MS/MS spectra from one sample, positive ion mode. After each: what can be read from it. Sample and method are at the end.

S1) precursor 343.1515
strong (>30%): 105.034 [C7H5O+]
medium (5-30%): 106.037 125.095 [C8H13O+] 163.073
weak (<5%): 81.032 93.069 107.080 110.105 131.050 145.003 164.072 165.091 172.105 301.073
Interpretation: [M+H]+ of C20H22O5; a weak lead is Di(propylene glycol) dibenzoate, CC(COCC(C)OC(=O)c1ccccc1)OC(=O)c1ccccc1 or something close to it. This scan alone may not settle the call. Confidence 0.70. Observed at 7.1 min.
Possible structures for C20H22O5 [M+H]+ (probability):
- Di(propylene glycol) dibenzoate, CC(COCC(C)OC(=O)c1ccccc1)OC(=O)c1ccccc1 (0.38)
- 3-(2-benzoyloxypropoxy)propyl benzoate, CC(COCCCOC(=O)c1ccccc1)OC(=O)c1ccccc1 (0.09)
- 2-(2-benzoyloxypropoxy)propyl benzoate, CC(COC(=O)c1ccccc1)OCC(C)OC(=O)c1ccccc1 (0.07)
- something else (0.46)

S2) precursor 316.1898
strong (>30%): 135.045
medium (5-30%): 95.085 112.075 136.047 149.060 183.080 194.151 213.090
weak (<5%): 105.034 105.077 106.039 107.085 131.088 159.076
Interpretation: Ion formula probably C19H26NO3+. This scan alone may not settle the call. Observed at 6.5 min.

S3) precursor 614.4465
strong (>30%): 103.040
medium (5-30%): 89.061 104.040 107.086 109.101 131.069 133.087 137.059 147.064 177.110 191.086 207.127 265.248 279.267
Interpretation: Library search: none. Formula: undetermined. By mass alone: 109.101 C8H13+, 107.086 C8H11+, 89.061 C4H9O2+. Observed at 7.5 min.

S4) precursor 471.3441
strong (>30%): 155.009 471.347 [C30H47O4+ (precursor)]
medium (5-30%): 98.983 107.085 [C8H11+] 121.105 133.100 [C10H13+] 135.116 [C10H15+] 149.095 [C10H13O+] 161.133 175.148 [C13H19+] 189.163 [C14H21+] 235.168 [C15H23O2+] 317.209 [C20H29O3+] 407.331 [C29H43O+]
Interpretation: Tentatively enoxolone, CC1(C(=O)O)CCC2(C)CCC3(C)C(=CC(=O)C4C5(C)CCC(O)C(C)(C)C5CCC43C)C2C1 (C30H46O4, [M+H]+). Likely class: Prenol lipids. Confidence 0.63. Observed at 7.2 min.
Possible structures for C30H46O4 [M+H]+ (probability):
- enoxolone, CC1(C(=O)O)CCC2(C)CCC3(C)C(=CC(=O)C4C5(C)CCC(O)C(C)(C)C5CCC43C)C2C1 (0.63)
- Obtusilin, CC1CCC2(C(=O)O)CCC3(C)C(=CC(=O)C4C5(C)CCC(O)C(C)(C)C5CCC43C)C2C1C (0.07)
- CC1(OC=O)CCC2(C)CCC3(C)C(=CC(=O)C4C5(C)CCC(O)C(C)(C)C5CCC43C)C2C1 (0.05)
- CC1(C)CCC2(C(=O)O)CCC3(C)C(=CC(=O)C4C5(C)CCC(O)C(C)(C)C5CCC43C)C2C1 (0.05)
- something else (0.20)

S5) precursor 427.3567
strong (>30%): 165.091 [C10H13O2+]
medium (5-30%): 93.069 [C7H9+] 109.104 112.999 123.042 123.083 137.096 [C9H13O+] 137.135 166.096 169.024 173.138 179.064 179.105 [C11H15O2+] 200.088
Interpretation: C29H47O2+; most likely C29H46O2 as [M+H]+. No structure assigned. This scan alone may not settle the call. Confidence 0.72. Observed at 7.6 min.

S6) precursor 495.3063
strong (>30%): 98.985 [H4O4P+] 155.009 [C3H8O5P+]
medium (5-30%): 93.072 107.083 119.081 156.009 173.019 [C3H10O6P+] 179.144 [C12H19O+] 184.073 201.167 209.077 247.134 251.133 493.343
Interpretation: Ion formula probably C24H48O8P+. Confidence 0.54. Observed at 7.3 min.

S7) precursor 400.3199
strong (>30%): 93.071 [C7H9+] 95.087 107.086 [C8H11+] 109.102 [C8H13+] 119.086 121.101 [C9H13+] 133.101 [C10H13+] 135.117 [C10H15+] 147.117 [C11H15+] 149.131 [C11H17+] 161.131 [C12H17+] 163.149 [C12H19+] 189.162 [C14H21+] 215.181
Interpretation: Ion formula probably C26H42NO2+. Another ion of the same compound would help confirm this. Confidence 0.65. Observed at 7.3 min.

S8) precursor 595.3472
strong (>30%): 180.101 [C10H14NO2+] 308.127 [C19H18NO3+] 345.176 [C14H25N4O6+] 470.263
medium (5-30%): 166.087 [C9H12NO2+] 181.084 181.105 237.107 [C8H17N2O6+] 303.169 [C17H23N2O3+] 311.141 [C23H19O+] 346.179 471.267 472.267 595.344 [C33H47N4O6+ (precursor)]
Interpretation: Ion formula probably C33H47N4O6+. Confidence 0.52. Observed at 5.9 min.

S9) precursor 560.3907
strong (>30%): 448.265 [C23H39NNaO6+] 560.391 [C31H55NNaO6+ (precursor)]
medium (5-30%): 123.038 137.054 177.086 181.081 181.119 [C9H18NaO2+] 197.078 [C8H14NaO4+] 208.135 236.125 388.242 [C21H35NNaO4+] 446.247 [C23H37NNaO6+] 449.279 558.378
Interpretation: C31H55NNaO6+; most likely C31H55NO6 as [M+Na]+. No structure assigned. This scan alone may not settle the call. Confidence 0.75. Observed at 9.5 min.

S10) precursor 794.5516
strong (>30%): 371.258 [C24H35O3+] 372.258 389.268 [C24H37O4+] 406.293 [C24H40NO4+] 411.255
medium (5-30%): 119.084 [C9H11+] 197.078 390.270 391.277 403.235 405.265 407.251 407.296 438.202
Interpretation: Ion formula probably C48H76NO8+. Another ion of the same compound would help confirm this. Confidence 0.82. Observed at 6.1 min.

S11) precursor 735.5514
strong (>30%): 395.252 [C24H36NaO3+]
medium (5-30%): 363.282 396.257
weak (<5%): 137.135 361.264 363.147 364.285 365.159 397.262
Interpretation: Ion formula probably C45H76NaO6+. Another ion of the same compound would help confirm this. Confidence 0.78. Observed at 7.7 min.

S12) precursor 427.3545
strong (>30%): 165.090 [C10H13O2+]
medium (5-30%): 81.071 109.097 122.073 137.096 [C9H13O+] 163.072 166.093 167.102 169.025 177.086 183.061 199.136 205.122 [C13H17O2+] 209.080
Interpretation: C29H47O2+; most likely C29H46O2 as [M+H]+. No structure assigned. Confidence 0.78. Observed at 7.6 min.
Possible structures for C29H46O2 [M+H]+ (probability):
- CC(C)=CCCC(C)=CCCC(C)CCCC1(C)CCc2c(C)c(O)c(C)c(C)c2O1 (0.08)
- Cc1c(C)c2c(c(C)c1O)CCC(C)(CCCC(C)CC=CC(C)C=CCC(C)C)O2 (0.03)
- CC(C)=CCCC(C)CCCC(C)=CCCC1(C)CCc2c(C)c(O)c(C)c(C)c2O1 (in silico) (0.03)
- something else (0.86)

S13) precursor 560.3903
strong (>30%): 236.126 448.268 [C23H39NNaO6+] 560.389
medium (5-30%): 137.054 177.087 [C9H14NaO2+] 181.122 [C11H17O2+] 197.079 208.132 [C12H18NO2+] 209.077 [C9H14NaO4+] 209.135 210.080 237.132 269.135 323.179
Interpretation: C31H55NNaO6+; most likely C31H55NO6 as [M+Na]+. No structure assigned. This scan alone may not settle the call. Confidence 0.75. Observed at 9.5 min.

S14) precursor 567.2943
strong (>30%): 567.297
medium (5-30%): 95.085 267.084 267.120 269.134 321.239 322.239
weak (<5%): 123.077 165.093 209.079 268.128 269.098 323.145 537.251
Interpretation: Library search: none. Formula: undetermined. By mass alone: 95.085 C7H11+. Observed at 7.7 min.

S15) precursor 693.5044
strong (>30%): 321.239 395.255 396.254
medium (5-30%): 123.040 [C5H8NaO2+] 209.073 267.121 322.241 393.221 [C20H34NaO6+] 394.292 395.198 397.175
weak (<5%): 217.119 [C12H18NaO2+] 393.173 399.210 [C22H32NaO5+]
Interpretation: Ion formula probably C42H70NaO6+. Confidence 0.65. Observed at 7.7 min.

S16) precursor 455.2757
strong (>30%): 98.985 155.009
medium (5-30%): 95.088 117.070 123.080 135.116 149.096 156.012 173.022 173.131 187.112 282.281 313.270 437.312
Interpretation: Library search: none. Formula: undetermined. By mass alone: 135.116 C10H15+, 117.070 C9H9+. Observed at 6.7 min.

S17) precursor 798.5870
strong (>30%): 373.272 [C24H37O3+] 391.282 [C24H39O4+]
medium (5-30%): 355.261 [C24H35O2+] 374.272 392.285 413.264 [C26H37O4+]
weak (<5%): 309.257 [C23H33+] 337.252 356.261 393.288 408.310 [C24H42NO4+]
Interpretation: Ion formula probably C48H80NO8+. Another ion of the same compound would help confirm this. Confidence 0.70. Observed at 5.9 min.

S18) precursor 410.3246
strong (>30%): 107.085 [C8H11+] 147.115 201.162 [C15H21+] 357.277 [C24H37O2+]
medium (5-30%): 105.072 135.114 149.136 163.148 [C12H19+] 187.147 [C14H19+] 195.139 215.179 [C16H23+] 221.153 [C14H21O2+] 275.197 358.280
Interpretation: Composition C24H44NO4+; not identified further. Confidence 0.99. Observed at 6.3 min.
Possible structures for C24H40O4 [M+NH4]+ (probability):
- Hyodeoxycholic acid, CC(CCC(=O)O)C1CCC2C3CC(O)C4CC(O)CCC4(C)C3CCC12C (0.28)
- something else (0.72)

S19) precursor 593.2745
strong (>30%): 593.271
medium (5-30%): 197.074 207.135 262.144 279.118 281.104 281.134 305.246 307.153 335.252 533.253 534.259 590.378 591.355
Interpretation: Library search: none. Formula: undetermined. Neutral losses: C2H4O2 to 533.253. Observed at 8.7 min.

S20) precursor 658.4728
strong (>30%): 103.039 [C4H7O3+] 355.194 [C15H31O9+]
medium (5-30%): 89.062 113.132 [C8H17+] 131.069 [C6H11O3+] 133.086 [C6H13O3+] 147.064 [C6H11O4+] 147.100 [C7H15O3+] 169.196 [C12H25+] 177.112 [C8H17O4+] 221.135 235.117 [C10H19O6+] 257.247 [C16H33O2+] 658.472 [C32H68NO12+ (precursor)]
Interpretation: Ion formula probably C32H68NO12+. Confidence 0.52. Observed at 7.5 min.

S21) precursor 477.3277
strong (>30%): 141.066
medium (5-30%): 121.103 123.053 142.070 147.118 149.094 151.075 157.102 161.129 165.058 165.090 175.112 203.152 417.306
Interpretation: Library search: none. Formula: undetermined. By mass alone: 157.102 C12H13+, 147.118 C11H15+. Observed at 6.0 min.

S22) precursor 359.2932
strong (>30%): 93.071 105.034 [C7H5O+] 163.074 [C10H11O2+]
medium (5-30%): 77.041 107.084 [C8H11+] 109.101 [C8H13+] 119.086 [C9H11+] 121.101 [C9H13+] 131.082 133.102 135.116 [C10H15+] 147.115 161.130 181.126
Interpretation: Ion formula probably C24H39O2+. Confidence 0.79. Observed at 7.1 min.

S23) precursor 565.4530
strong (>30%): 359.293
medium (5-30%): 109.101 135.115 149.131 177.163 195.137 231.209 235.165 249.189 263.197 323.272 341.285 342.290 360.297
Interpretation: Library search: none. Formula: undetermined. By mass alone: 109.101 C8H13+. Observed at 7.3 min.

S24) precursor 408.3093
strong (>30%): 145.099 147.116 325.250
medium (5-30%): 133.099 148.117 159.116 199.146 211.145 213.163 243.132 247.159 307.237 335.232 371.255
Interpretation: C24H42NO4+; most likely C24H38O4 as [M+NH4]+. No structure assigned. Some main peaks are unassigned, so the spectrum may be mixed. Observed at 6.0 min.

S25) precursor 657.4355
strong (>30%): 267.119 323.182 [C18H27O5+] 415.174 [C23H27O7+]
medium (5-30%): 107.051 123.035 149.059 [C9H9O2+] 163.109 181.082 237.108 268.127 324.190 433.181 [C23H29O8+] 471.227 527.297 [C31H43O7+]
Interpretation: Tentatively CC(C)(C)c1cc(CCC(=O)OCC(CO)(CO)COC(=O)CCc2cc(C(C)(C)C)c(O)c(C(C)(C)C)c2)cc(C(C)(C)C)c1O (C39H60O8, [M+H]+). This scan alone may not settle the call. Confidence 0.59. Observed at 8.5 min.
Possible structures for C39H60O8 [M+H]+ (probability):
- CC(C)(C)c1cc(CCC(=O)OCC(CO)(CO)COC(=O)CCc2cc(C(C)(C)C)c(O)c(C(C)(C)C)c2)cc(C(C)(C)C)c1O (0.59)
- CC(C)(C)c1cc(CCC(=O)OCC(C)(COC(=O)CCc2cc(C(C)(C)C)c(O)c(C(C)(C)C)c2)C(O)O)cc(C(C)(C)C)c1O (0.05)
- something else (0.36)

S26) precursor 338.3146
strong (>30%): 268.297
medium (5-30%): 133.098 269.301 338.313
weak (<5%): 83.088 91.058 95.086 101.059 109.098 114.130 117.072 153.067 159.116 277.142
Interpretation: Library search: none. Formula candidates: C20H40N3O+ (38% of fragment height). Observed at 7.9 min.

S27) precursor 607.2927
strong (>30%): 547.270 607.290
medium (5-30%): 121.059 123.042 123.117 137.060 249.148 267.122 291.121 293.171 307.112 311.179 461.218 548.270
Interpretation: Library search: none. Formula: undetermined. Neutral losses: C2H4O2 to 547.270. By mass alone: 123.117 C9H15+. Observed at 9.5 min.

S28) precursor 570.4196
strong (>30%): 103.039 [C4H7O3+]
medium (5-30%): 89.060 [C4H9O2+] 95.072 123.041 133.086 [C6H13O3+] 147.064 [C6H11O4+] 147.101 [C7H15O3+] 159.110 177.110 197.073 213.222 [C14H29O+] 221.137 [C10H21O5+] 253.103 269.135
Interpretation: Ion formula probably C28H60NO10+. This scan alone may not settle the call. Confidence 0.87. Observed at 7.5 min.

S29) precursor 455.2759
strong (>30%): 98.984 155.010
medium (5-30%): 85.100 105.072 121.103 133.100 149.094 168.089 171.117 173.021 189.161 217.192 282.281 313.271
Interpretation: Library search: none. Formula: undetermined. By mass alone: 171.117 C13H15+, 133.100 C10H13+, 85.100 C6H13+. Observed at 6.6 min.

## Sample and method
Listed for the study as a whole: Homo sapiens, Bacteria
Acquired on: Orbitrap Fusion
Study design: Fecal samples from patients with ulcerative colitis of varying endoscopic severity were profiled by metabolomics and TMT metaproteomics. The design compares severity groups (UC 1 to 5) based on clinical endoscopic scores.
Preparation in this study: Fecal samples; TMT MS3 quantitative proteomics on Orbitrap Fusion; metabolomics by LC-MS/MS on Bruker Maxis qTOF.
Study: UC Severity Multiomics MSV000082094
MassIVE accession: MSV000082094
